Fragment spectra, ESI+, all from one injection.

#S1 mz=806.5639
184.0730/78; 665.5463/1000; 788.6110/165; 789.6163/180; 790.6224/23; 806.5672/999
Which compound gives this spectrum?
Ion formula C46H81NO8P+; adduct and structure open. A better scan would help confirm this. Observed at 7.2 min.

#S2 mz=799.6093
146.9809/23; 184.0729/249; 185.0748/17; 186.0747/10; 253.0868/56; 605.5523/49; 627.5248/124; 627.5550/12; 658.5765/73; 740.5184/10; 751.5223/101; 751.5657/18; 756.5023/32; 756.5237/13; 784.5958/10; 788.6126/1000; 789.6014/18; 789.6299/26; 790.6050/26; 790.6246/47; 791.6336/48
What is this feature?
Tentative composition C43H89KN2O6P+. This ion alone may not settle the call. Some main peaks are unassigned, so the spectrum may be mixed. Observed at 7.3 min.

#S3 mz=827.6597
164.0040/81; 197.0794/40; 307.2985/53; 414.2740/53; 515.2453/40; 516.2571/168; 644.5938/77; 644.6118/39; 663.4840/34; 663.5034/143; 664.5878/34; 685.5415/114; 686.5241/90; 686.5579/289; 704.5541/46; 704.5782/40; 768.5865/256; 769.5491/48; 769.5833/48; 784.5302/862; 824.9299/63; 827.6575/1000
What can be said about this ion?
Tentative composition C48H91O10+. This ion alone may not settle the call. Observed at 7.5 min.

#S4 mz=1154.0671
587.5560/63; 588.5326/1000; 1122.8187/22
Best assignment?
Tentative composition C72H142N2NaO6+. This ion alone may not settle the call. Some main peaks are unassigned, so the spectrum may be mixed. Observed at 7.6 min.

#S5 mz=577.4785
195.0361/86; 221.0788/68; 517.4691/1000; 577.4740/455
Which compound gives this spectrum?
Ion formula C34H66NaO5+; adduct and structure open. This ion alone may not settle the call. Observed at 7.6 min.

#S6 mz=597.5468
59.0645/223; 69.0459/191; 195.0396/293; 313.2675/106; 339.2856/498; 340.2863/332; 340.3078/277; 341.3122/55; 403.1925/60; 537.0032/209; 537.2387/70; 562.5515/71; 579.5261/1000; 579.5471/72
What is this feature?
Ion formula C37H73O5+; adduct and structure open. A better scan would help confirm this. Observed at 8.5 min.

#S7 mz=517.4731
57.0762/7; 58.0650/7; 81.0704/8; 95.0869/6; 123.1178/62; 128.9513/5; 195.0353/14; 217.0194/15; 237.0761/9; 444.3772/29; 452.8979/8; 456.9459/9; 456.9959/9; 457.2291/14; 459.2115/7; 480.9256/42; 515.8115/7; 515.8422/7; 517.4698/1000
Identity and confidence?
Low-mass fragments fit 81.0704 C6H9+, 58.0650 C3H8N+. Observed at 8.9 min.

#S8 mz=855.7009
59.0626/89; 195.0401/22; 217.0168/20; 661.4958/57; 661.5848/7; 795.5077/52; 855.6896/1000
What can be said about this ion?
Tentative composition C52H96NaO7+. This ion alone may not settle the call. Observed at 9.2 min.

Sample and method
Organism: Mus musculus
Method: positive ion mode
Genotype: db/m control
Material: Retina
Health: control
Dataset: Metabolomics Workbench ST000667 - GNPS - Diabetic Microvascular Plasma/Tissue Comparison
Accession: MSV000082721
